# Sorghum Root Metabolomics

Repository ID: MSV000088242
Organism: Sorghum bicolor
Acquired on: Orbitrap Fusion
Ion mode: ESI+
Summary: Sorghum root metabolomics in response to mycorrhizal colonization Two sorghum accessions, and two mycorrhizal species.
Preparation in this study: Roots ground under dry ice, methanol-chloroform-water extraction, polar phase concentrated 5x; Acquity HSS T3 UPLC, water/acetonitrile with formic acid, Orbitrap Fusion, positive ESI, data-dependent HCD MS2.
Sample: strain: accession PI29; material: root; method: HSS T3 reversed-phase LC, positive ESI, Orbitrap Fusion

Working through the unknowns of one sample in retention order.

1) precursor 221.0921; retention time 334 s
94.065:2,
130.065:49 [C9H8N+ (loss of C2H5NO3)],
132.044:43 [C8H6NO+ (loss of C3H7NO2)],
157.076:32 [C10H9N2+ (loss of CH2O2 + H2O)],
158.060:100 [C10H8NO+ (loss of CH5NO2)],
175.087:24 [C10H11N2O+ (loss of CH2O2)]
-> Tentatively Oxindolylalanine, NC(CC1C(=O)Nc2ccccc21)C(=O)O (C11H12N2O3, [M+H]+).
Possible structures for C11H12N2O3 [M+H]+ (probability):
- Oxindolylalanine, NC(CC1C(=O)Nc2ccccc21)C(=O)O 0.57
- O=C(O)C1CC2c3ccccc3NOC2N1 0.06
- O=C(O)C1CC2(O)c3ccccc3NC2N1 0.05
- something else 0.32

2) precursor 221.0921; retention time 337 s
130.065:46 [C9H8N+ (loss of C2H5NO3)],
132.044:43 [C8H6NO+ (loss of C3H7NO2)],
157.076:31 [C10H9N2+ (loss of CH2O2 + H2O)],
158.060:100 [C10H8NO+ (loss of CH5NO2)],
175.087:21 [C10H11N2O+ (loss of CH2O2)]
-> Tentatively Oxindolylalanine, NC(CC1C(=O)Nc2ccccc21)C(=O)O (C11H12N2O3, [M+H]+).
Possible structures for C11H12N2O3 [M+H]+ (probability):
- Oxindolylalanine, NC(CC1C(=O)Nc2ccccc21)C(=O)O 0.57
- O=C(O)C1CC2c3ccccc3NOC2N1 0.06
- O=C(O)C1CC2(O)c3ccccc3NC2N1 0.05
- something else 0.32

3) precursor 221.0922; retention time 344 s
94.065:2,
130.065:48 [C9H8N+ (loss of C2H5NO3)],
132.044:45 [C8H6NO+ (loss of C3H7NO2)],
157.076:30 [C10H9N2+ (loss of CH2O2 + H2O)],
158.060:100 [C10H8NO+ (loss of CH5NO2)],
175.086:23 [C10H11N2O+ (loss of CH2O2)]
-> Tentatively Oxindolylalanine, NC(CC1C(=O)Nc2ccccc21)C(=O)O (C11H12N2O3, [M+H]+).
Possible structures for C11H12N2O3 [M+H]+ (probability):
- Oxindolylalanine, NC(CC1C(=O)Nc2ccccc21)C(=O)O 0.56
- O=C(O)C1CC2c3ccccc3NOC2N1 0.06
- O=C(O)C1CC2(O)c3ccccc3NC2N1 0.05
- something else 0.33

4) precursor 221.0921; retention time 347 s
130.065:44 [C9H8N+ (loss of C2H5NO3)],
132.044:41 [C8H6NO+ (loss of C3H7NO2)],
157.076:27 [C10H9N2+ (loss of CH2O2 + H2O)],
158.060:100 [C10H8NO+ (loss of CH5NO2)],
166.198:3,
175.087:18 [C10H11N2O+ (loss of CH2O2)],
186.054:3
-> Tentatively Oxindolylalanine, NC(CC1C(=O)Nc2ccccc21)C(=O)O (C11H12N2O3, [M+H]+).
Possible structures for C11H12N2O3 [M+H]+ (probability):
- Oxindolylalanine, NC(CC1C(=O)Nc2ccccc21)C(=O)O 0.56
- O=C(O)C1CC2c3ccccc3NOC2N1 0.06
- O=C(O)C1CC2(O)c3ccccc3NC2N1 0.05
- something else 0.33

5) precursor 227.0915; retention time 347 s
140.046:40 [C7H8O3+•],
157.983:5,
171.064:17 [C8H11O4+ (loss of C3H4O)],
181.049:100 [C9H9O4+ (loss of C2H6O)]
-> Tentatively COc1cc(C(=O)CCO)cc(OC)c1O or a related isomer (C11H14O5, [M+H]+). Class: Organooxygen compounds.
Possible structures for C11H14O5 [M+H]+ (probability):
- COc1cc(C(=O)CCO)cc(OC)c1O 0.30
- 3-hydroxy-1-(3-hydroxy-4,5-dimethoxyphenyl)propan-1-one, COc1cc(C(=O)CCO)cc(O)c1OC 0.04
- something else 0.66

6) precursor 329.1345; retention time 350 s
85.028:16 [C4H5O2+],
95.049:4 [C6H7O+],
102.863:4,
123.043:23 [C7H7O2+],
132.044:100 [C8H6NO+ (loss of C6H15NO6)],
288.293:4
-> Tentatively Dhurrin, N#CC(OC1OC(CO)C(O)C(O)C1O)c1ccc(O)cc1 or a related isomer (C14H17NO7, [M+NH4]+).
Possible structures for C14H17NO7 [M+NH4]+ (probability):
- Dhurrin, N#CC(OC1OC(CO)C(O)C(O)C1O)c1ccc(O)cc1 0.69
- something else 0.31

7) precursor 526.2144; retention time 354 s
97.028:6 [C5H5O2+],
127.039:15 [C6H7O3+],
136.001:4,
136.061:55 [C5H6N5+],
185.082:8 [C10H9N4+],
202.108:30 [C10H12N5+],
220.119:100 [C10H14N5O+]
-> Ion formula probably C22H32N5O10+.

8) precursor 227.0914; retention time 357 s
107.049:5 [C7H7O+ (loss of C4H8O4)],
125.059:6 [C7H9O2+ (loss of C4H6O3)],
140.046:49 [C7H8O3+•],
153.054:5 [C8H9O3+ (loss of C3H6O2)],
171.065:23 [C8H11O4+ (loss of C3H4O)],
181.049:100 [C9H9O4+ (loss of C2H6O)],
193.801:6
-> Tentatively COc1cc(C(=O)CCO)cc(OC)c1O or a related isomer (C11H14O5, [M+H]+). Class: Organooxygen compounds.
Possible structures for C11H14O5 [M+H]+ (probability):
- COc1cc(C(=O)CCO)cc(OC)c1O 0.30
- 3-hydroxy-1-(3-hydroxy-4,5-dimethoxyphenyl)propan-1-one, COc1cc(C(=O)CCO)cc(O)c1OC 0.04
- something else 0.66

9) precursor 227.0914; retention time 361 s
91.053:4 [C7H7+ (loss of C4H8O5)],
92.949:5,
140.046:50 [C7H8O3+•],
156.167:7,
167.070:13 [C9H11O3+ (loss of C2H4O2)],
171.065:17 [C8H11O4+ (loss of C3H4O)],
181.049:100 [C9H9O4+ (loss of C2H6O)],
195.802:5
-> Tentatively COc1cc(C(=O)CCO)cc(OC)c1O or a related isomer (C11H14O5, [M+H]+). Class: Organooxygen compounds.
Possible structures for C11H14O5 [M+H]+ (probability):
- COc1cc(C(=O)CCO)cc(OC)c1O 0.30
- 3-hydroxy-1-(3-hydroxy-4,5-dimethoxyphenyl)propan-1-one, COc1cc(C(=O)CCO)cc(O)c1OC 0.04
- something else 0.66

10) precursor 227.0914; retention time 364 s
117.918:6,
121.065:6 [C8H9O+ (loss of C3H6O4)],
123.044:8 [C7H7O2+ (loss of C4H8O3)],
140.046:46 [C7H8O3+•],
167.070:14 [C9H11O3+ (loss of C2H4O2)],
171.065:19 [C8H11O4+ (loss of C3H4O)],
181.049:100 [C9H9O4+ (loss of C2H6O)]
-> Tentatively COc1cc(C(=O)CCO)cc(OC)c1O or a related isomer (C11H14O5, [M+H]+). Class: Organooxygen compounds.
Possible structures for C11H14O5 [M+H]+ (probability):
- COc1cc(C(=O)CCO)cc(OC)c1O 0.30
- 3-hydroxy-1-(3-hydroxy-4,5-dimethoxyphenyl)propan-1-one, COc1cc(C(=O)CCO)cc(O)c1OC 0.04
- something else 0.66

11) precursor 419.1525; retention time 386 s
107.049:100 [C7H7O+],
153.054:9 [C8H9O3+],
209.080:69 [C11H13O4+],
298.338:6
-> Ion C16H28NaO11+, likely [M+Na]+ of C16H28O11; structure open. This scan alone may not settle the call.

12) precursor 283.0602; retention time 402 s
97.994:2,
193.184:2,
211.038:3 [C13H7O3+ (loss of C3H4O2)],
227.067:3,
229.050:4 [C13H9O4+ (loss of C3H2O)],
255.065:18 [C15H11O4+ (loss of CO)],
283.060:100 [precursor]
-> Ion formula C16H11O5+; adduct and structure open. This scan alone may not settle the call.

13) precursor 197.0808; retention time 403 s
108.080:4,
120.967:4,
138.054:5,
141.055:10 [C7H9O3+ (loss of C3H4O)],
149.059:4 [C9H9O2+ (loss of CH4O2)],
151.038:100 [C8H7O3+ (loss of C2H6O)],
151.050:13,
158.980:3,
180.028:6
-> Tentatively beta-Hydroxypropiovanillone, COc1cc(C(=O)CCO)ccc1O (C10H12O4, [M+H]+). Class: Organooxygen compounds.
Possible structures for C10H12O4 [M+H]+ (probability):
- beta-Hydroxypropiovanillone, COc1cc(C(=O)CCO)ccc1O 0.67
- Ethyl vanillate, CCOC(=O)c1ccc(O)c(OC)c1 0.04
- something else 0.29

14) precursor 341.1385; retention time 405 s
133.065:6 [C9H9O+],
137.059:28 [C8H9O2+],
161.059:9 [C10H9O2+ (loss of C10H12O3)],
172.052:3,
175.075:10 [C11H11O2+ (loss of C9H10O3)],
179.034:100 [C9H7O4+ (loss of C11H14O)],
187.075:15 [C12H11O2+ (loss of C8H10O3)],
189.091:4,
191.085:4,
203.084:3,
219.081:6 [C16H11O+ (loss of C4H10O4)],
231.081:4,
247.076:4,
248.082:4,
251.108:9,
259.076:3,
263.107:6,
265.087:3,
270.090:3,
276.079:4,
279.102:6,
291.102:7
-> Ion C20H21O5+, likely [M+H]+ of C20H20O5; structure open.

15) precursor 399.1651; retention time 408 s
85.028:14 [C4H5O2+],
103.054:9 [C8H7+],
131.049:100 [C9H7O+],
148.051:17 [C9H8O2+•],
163.075:20 [C10H11O2+],
215.211:5
-> Tentatively COc1cc(C=CCO)ccc1OC(CO)COC1OC(CO)C(O)C(O)C1O or a related isomer (C19H28O10, [M+H-H2O]+).
Possible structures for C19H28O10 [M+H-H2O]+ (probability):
- COc1cc(C=CCO)ccc1OC(CO)COC1OC(CO)C(O)C(O)C1O 0.14
- COc1cc(C=CCOC(CO)COC2OC(CO)C(O)C(O)C2O)ccc1O 0.04
- something else 0.82

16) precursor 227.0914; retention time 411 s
85.028:3,
95.049:4 [C6H7O+ (loss of C5H8O4)],
110.036:2,
123.044:4,
125.060:2,
138.031:2,
140.046:40 [C7H8O3+•],
153.054:5 [C8H9O3+ (loss of C3H6O2)],
155.070:2,
171.065:18 [C8H11O4+ (loss of C3H4O)],
179.071:3,
181.049:100 [C9H9O4+ (loss of C2H6O)],
181.086:2
-> Tentatively COc1cc(C(=O)CCO)cc(OC)c1O or a related isomer (C11H14O5, [M+H]+). Class: Organooxygen compounds.
Possible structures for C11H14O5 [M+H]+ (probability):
- COc1cc(C(=O)CCO)cc(OC)c1O 0.38
- 3-hydroxy-1-(3-hydroxy-4,5-dimethoxyphenyl)propan-1-one, COc1cc(C(=O)CCO)cc(O)c1OC 0.04
- something else 0.58

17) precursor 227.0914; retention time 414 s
95.049:5 [C6H7O+ (loss of C5H8O4)],
123.043:2,
125.023:2,
125.059:2,
140.046:41 [C7H8O3+•],
153.054:4,
155.070:3,
171.065:20 [C8H11O4+ (loss of C3H4O)],
179.070:3,
181.049:100 [C9H9O4+ (loss of C2H6O)],
181.086:3
-> Tentatively COc1cc(C(=O)CCO)cc(OC)c1O or a related isomer (C11H14O5, [M+H]+). Class: Organooxygen compounds.
Possible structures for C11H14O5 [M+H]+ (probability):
- COc1cc(C(=O)CCO)cc(OC)c1O 0.38
- 3-hydroxy-1-(3-hydroxy-4,5-dimethoxyphenyl)propan-1-one, COc1cc(C(=O)CCO)cc(O)c1OC 0.04
- something else 0.58

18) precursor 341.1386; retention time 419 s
105.069:5 [C8H9+],
133.064:7 [C9H9O+],
137.059:40 [C8H9O2+],
161.060:13 [C10H9O2+ (loss of C10H12O3)],
175.075:15 [C11H11O2+ (loss of C9H10O3)],
179.034:100 [C9H7O4+ (loss of C11H14O)],
187.075:20 [C12H11O2+ (loss of C8H10O3)],
191.086:5,
203.086:5 [C16H11+ (loss of C4H10O5)],
217.087:5,
219.081:11 [C16H11O+ (loss of C4H10O4)],
231.081:8,
247.077:7,
248.083:5,
251.107:15,
259.075:5 [C18H11O2+ (loss of C2H10O3)],
263.106:7 [C18H15O2+ (loss of C2H6O3)],
270.089:5,
276.079:7,
279.102:8,
291.103:8,
296.105:6
-> Ion C20H21O5+, likely [M+H]+ of C20H20O5; structure open.

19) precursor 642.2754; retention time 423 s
119.049:9 [C8H7O+],
121.064:6 [C8H9O+],
137.059:8 [C8H9O2+],
149.059:33 [C9H9O2+],
151.075:12 [C9H11O2+],
153.091:14 [C9H13O2+],
161.059:5 [C10H9O2+],
177.054:51 [C10H9O3+],
179.070:19 [C10H11O3+],
181.086:43 [C10H13O3+],
187.075:5 [C12H11O2+],
193.032:8,
209.081:100 [C11H13O4+],
238.009:4,
279.101:5 [C18H15O3+],
452.549:5,
506.850:4,
578.949:5
-> Ion C30H44NO14+, likely [M+NH4]+ of C30H40O14; structure open.

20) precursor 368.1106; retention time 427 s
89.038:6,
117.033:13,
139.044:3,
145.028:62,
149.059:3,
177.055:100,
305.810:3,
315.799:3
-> By mass alone: 89.038 C7H5+. Tentative formulas, best first: C18H19NNaO6+, score 0.45; C13H23NO9P+, score 0.24; C15H23KNO7+, score 0.09. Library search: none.

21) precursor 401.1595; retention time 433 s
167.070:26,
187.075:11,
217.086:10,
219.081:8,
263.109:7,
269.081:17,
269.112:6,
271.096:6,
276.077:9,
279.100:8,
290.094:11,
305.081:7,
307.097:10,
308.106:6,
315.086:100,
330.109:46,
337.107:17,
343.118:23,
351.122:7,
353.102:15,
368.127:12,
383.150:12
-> Ion formula C22H25O7+; adduct and structure open.

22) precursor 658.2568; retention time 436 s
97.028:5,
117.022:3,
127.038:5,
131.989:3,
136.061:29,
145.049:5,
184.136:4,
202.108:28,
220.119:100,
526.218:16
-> By mass alone: 145.049 C6H9O4+, 136.061 C5H6N5+, 127.038 C6H7O3+. Possible markers: 136.061 (protonated adenine). Formula: undetermined. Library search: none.
